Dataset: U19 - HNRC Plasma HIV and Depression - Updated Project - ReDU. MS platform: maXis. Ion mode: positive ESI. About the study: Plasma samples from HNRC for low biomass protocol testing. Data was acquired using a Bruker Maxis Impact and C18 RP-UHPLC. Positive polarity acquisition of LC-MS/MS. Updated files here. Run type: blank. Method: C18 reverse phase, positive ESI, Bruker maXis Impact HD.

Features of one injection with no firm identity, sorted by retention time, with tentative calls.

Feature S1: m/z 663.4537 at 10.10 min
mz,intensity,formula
95.087,4,C7H11+
109.099,4,
121.014,10,
137.010,5,
139.003,4,
153.004,12,
155.001,5,
155.020,13,
157.015,8,
171.014,31,
172.015,4,
173.009,20,
326.342,6,
373.290,4,C28H37+
383.140,13,C22H24O4P+
391.305,19,
407.301,12,
409.312,3,
410.301,3,
439.207,48,
440.203,9,
441.209,5,
495.266,100,C30H40O4P+
496.267,34,
497.275,8,
551.328,72,C34H48O4P+
552.336,29,C34H49O4P+•
553.339,9,
601.478,5,
602.478,4,
607.391,60,C38H56O4P+ (loss of C4H8)
608.394,20,
629.574,5,
643.587,10,
643.641,9,
663.450,17,precursor
Call: Likely Tris(2,4-di-tert-butylphenyl)phosphate, CC(C)(C)c1ccc(OP(=O)(Oc2ccc(C(C)(C)C)cc2C(C)(C)C)Oc2ccc(C(C)(C)C)cc2C(C)(C)C)c(C(C)(C)C)c1 (C42H63O4P, [M+H]+).
Possible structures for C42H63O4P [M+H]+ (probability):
- Tris(2,4-di-tert-butylphenyl)phosphate, CC(C)(C)c1ccc(OP(=O)(Oc2ccc(C(C)(C)C)cc2C(C)(C)C)Oc2ccc(C(C)(C)C)cc2C(C)(C)C)c(C(C)(C)C)c1 (0.80)
- not listed (0.20)

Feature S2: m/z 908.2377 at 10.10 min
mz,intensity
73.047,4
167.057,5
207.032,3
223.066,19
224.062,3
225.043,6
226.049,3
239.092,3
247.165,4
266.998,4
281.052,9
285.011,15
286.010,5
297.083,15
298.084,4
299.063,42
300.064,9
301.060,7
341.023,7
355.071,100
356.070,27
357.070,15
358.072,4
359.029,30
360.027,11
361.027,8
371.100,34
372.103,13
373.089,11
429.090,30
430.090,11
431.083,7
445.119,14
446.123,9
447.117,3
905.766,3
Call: Reads as siloxane background ion.

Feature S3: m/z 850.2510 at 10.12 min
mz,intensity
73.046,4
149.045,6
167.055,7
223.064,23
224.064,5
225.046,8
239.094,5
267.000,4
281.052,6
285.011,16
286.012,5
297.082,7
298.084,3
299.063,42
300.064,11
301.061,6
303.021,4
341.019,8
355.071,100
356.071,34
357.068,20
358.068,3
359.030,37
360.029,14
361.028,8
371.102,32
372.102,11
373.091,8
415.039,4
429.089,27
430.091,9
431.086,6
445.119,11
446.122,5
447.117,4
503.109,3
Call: Reads as siloxane background ion.

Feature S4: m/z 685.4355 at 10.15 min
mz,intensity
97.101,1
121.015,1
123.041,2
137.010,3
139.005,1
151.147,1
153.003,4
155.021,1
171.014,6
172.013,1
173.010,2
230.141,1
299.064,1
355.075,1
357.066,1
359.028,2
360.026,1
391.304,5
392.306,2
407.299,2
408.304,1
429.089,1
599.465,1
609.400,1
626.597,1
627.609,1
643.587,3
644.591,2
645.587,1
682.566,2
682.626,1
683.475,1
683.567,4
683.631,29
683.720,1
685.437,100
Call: Composition C42H63NaO4P+; not identified further. Another ion of the same compound would help confirm this.

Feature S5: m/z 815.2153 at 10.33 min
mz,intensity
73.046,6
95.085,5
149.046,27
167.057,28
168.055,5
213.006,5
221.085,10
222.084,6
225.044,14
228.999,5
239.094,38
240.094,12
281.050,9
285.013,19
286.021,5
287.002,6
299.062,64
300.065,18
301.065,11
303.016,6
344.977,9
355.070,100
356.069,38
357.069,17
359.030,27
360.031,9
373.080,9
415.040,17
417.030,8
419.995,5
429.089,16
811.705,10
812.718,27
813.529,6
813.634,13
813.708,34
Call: Reads as siloxane background ion.

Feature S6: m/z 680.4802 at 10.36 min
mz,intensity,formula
109.102,4,
123.116,5,C9H15+
137.008,2,
137.130,4,
153.004,3,
171.013,4,
191.182,2,
295.160,3,
363.173,2,
383.134,3,
391.296,3,
407.307,3,
439.206,29,C26H32O4P+
440.204,3,
495.267,97,C30H40O4P+
496.270,33,
497.274,8,
549.312,3,
551.195,2,
551.327,100,C34H48O4P+
552.332,36,
553.335,10,
607.392,97,C38H56O4P+ (loss of C4H11N)
608.393,33,
609.396,11,
625.580,3,
642.559,3,
643.600,3,
643.633,4,
663.451,57,C42H64O4P+ (loss of NH3)
664.461,34,C42H65O4P+•
665.462,5,
677.525,4,
677.571,6,
678.478,4,
678.533,3,
Call: Likely Tris(2,4-di-tert-butylphenyl)phosphate, CC(C)(C)c1ccc(OP(=O)(Oc2ccc(C(C)(C)C)cc2C(C)(C)C)Oc2ccc(C(C)(C)C)cc2C(C)(C)C)c(C(C)(C)C)c1 (C42H63O4P, [M+NH4]+).
Possible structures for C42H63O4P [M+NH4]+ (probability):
- Tris(2,4-di-tert-butylphenyl)phosphate, CC(C)(C)c1ccc(OP(=O)(Oc2ccc(C(C)(C)C)cc2C(C)(C)C)Oc2ccc(C(C)(C)C)cc2C(C)(C)C)c(C(C)(C)C)c1 (0.82)
- not listed (0.18)

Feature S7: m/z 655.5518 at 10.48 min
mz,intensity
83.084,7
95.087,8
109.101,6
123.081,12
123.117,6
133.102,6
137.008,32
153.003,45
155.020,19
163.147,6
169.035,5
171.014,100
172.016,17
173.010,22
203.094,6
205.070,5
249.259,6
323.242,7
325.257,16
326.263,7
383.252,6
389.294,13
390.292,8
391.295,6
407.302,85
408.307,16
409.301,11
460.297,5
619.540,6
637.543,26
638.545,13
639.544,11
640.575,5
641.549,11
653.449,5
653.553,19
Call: Precursor loses H2O to 637.543. Low-mass fragments fit 133.102 C10H13+, 123.117 C9H15+, 109.101 C8H13+.

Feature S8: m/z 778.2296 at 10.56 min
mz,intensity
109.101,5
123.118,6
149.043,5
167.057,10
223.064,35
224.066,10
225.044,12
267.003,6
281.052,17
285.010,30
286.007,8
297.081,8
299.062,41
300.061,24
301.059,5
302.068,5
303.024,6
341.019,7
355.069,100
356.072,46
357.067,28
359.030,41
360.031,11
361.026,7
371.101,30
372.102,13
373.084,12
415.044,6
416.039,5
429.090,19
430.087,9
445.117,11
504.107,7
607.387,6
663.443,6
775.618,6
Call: Low-mass fragments fit 123.118 C9H15+, 109.101 C8H13+.

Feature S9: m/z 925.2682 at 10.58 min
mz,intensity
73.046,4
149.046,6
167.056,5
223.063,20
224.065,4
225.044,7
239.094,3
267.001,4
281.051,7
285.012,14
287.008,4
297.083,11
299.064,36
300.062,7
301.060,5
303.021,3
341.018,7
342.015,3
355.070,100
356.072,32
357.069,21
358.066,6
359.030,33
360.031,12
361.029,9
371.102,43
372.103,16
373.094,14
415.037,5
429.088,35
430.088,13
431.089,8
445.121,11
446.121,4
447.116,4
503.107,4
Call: Reads as siloxane background ion.

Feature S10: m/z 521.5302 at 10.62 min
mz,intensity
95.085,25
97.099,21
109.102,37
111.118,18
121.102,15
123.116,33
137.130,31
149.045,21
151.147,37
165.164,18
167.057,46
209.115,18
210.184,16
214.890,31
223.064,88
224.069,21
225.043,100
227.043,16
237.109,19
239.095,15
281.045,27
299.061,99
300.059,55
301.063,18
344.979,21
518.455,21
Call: Reads as siloxane background ion.

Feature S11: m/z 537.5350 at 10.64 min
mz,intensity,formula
109.100,2,
151.147,2,
189.125,2,
214.890,8,
223.068,2,
225.048,3,
229.003,2,
254.254,2,
277.148,2,
281.297,15,C18H37N2+
282.240,3,
282.280,100,C18H36NO+
283.285,21,
284.288,4,
284.324,2,
299.065,3,
299.308,19,
300.309,5,
301.318,2,
355.073,8,
534.537,2,
537.540,3,precursor
Call: Tentative composition C34H69N2O2+. This spectrum alone may not be enough to confirm it.
Possible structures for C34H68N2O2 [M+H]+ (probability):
- N-[2-(hexadecanoylamino)ethyl]hexadecanamide, CCCCCCCCCCCCCCCC(=O)NCCNC(=O)CCCCCCCCCCCCCCC (0.42)
- not listed (0.58)

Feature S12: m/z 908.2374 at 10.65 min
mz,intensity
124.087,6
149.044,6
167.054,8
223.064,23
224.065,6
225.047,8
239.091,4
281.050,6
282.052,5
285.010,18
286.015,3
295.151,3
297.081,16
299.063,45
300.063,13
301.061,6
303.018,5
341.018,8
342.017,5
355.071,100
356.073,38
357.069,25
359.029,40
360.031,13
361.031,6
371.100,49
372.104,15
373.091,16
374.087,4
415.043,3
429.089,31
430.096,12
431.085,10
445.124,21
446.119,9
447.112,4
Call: Reads as siloxane background ion.

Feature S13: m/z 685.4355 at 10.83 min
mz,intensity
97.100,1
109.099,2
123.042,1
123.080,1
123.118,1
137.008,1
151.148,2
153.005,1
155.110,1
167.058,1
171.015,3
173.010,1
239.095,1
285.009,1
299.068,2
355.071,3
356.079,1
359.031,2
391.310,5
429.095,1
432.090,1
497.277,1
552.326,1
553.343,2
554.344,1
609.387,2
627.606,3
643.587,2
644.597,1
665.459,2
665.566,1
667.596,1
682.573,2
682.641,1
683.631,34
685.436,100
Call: Composition C42H63NaO4P+; not identified further. Another ion of the same compound would help confirm this.

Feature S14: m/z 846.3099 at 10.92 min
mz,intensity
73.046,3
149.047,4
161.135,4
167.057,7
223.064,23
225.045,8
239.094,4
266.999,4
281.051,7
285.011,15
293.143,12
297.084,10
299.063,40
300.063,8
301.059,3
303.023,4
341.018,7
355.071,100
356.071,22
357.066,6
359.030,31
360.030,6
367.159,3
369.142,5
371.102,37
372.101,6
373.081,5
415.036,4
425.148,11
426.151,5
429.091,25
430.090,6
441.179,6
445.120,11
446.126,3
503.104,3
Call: Reads as siloxane background ion.

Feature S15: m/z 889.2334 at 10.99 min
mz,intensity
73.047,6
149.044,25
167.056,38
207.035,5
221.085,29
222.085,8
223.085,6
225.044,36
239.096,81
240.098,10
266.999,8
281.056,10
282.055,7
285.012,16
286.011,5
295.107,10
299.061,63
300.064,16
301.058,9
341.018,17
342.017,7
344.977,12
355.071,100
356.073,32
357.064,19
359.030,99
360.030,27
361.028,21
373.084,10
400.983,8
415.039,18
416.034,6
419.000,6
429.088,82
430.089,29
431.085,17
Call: Reads as siloxane background ion.

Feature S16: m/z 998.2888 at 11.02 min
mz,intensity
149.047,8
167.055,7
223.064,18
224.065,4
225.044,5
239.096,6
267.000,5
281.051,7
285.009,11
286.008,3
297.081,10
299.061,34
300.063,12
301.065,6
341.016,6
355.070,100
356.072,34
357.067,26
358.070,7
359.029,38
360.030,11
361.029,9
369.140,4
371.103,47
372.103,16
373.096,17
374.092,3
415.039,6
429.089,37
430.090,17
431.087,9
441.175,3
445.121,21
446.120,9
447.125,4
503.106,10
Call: Reads as siloxane background ion.
